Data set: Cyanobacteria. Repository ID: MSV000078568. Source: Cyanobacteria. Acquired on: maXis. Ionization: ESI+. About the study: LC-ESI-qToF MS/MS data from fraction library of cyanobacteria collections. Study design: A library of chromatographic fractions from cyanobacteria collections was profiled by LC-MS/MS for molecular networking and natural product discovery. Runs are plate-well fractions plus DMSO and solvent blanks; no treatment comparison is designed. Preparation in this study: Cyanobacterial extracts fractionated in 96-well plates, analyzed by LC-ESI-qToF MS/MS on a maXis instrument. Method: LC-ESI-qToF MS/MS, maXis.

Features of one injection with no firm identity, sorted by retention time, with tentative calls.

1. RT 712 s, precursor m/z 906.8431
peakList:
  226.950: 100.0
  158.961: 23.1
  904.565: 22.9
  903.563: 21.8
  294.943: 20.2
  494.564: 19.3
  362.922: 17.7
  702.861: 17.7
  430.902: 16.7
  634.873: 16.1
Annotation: Tentative composition C57H112NO6+. A better scan would help confirm this. Some main peaks are unassigned, so the spectrum may be mixed.

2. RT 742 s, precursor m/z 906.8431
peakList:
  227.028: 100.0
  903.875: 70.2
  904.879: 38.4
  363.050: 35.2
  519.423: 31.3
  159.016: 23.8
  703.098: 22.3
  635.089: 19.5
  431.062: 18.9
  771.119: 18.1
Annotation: Tentative composition C57H112NO6+. A better scan would help confirm this. Some main peaks are unassigned, so the spectrum may be mixed.

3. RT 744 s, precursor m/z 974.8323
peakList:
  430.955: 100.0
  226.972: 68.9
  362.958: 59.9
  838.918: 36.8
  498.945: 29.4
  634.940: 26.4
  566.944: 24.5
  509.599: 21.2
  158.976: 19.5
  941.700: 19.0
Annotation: Tentative composition C58H113NNaO8+. This ion alone may not settle the call. Some main peaks are unassigned, so the spectrum may be mixed.

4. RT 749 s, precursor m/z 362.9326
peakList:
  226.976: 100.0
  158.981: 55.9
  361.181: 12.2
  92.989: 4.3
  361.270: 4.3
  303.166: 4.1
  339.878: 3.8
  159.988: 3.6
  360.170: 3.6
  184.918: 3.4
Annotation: Reads as inorganic or metal-containing ion. Confidence 0.80.
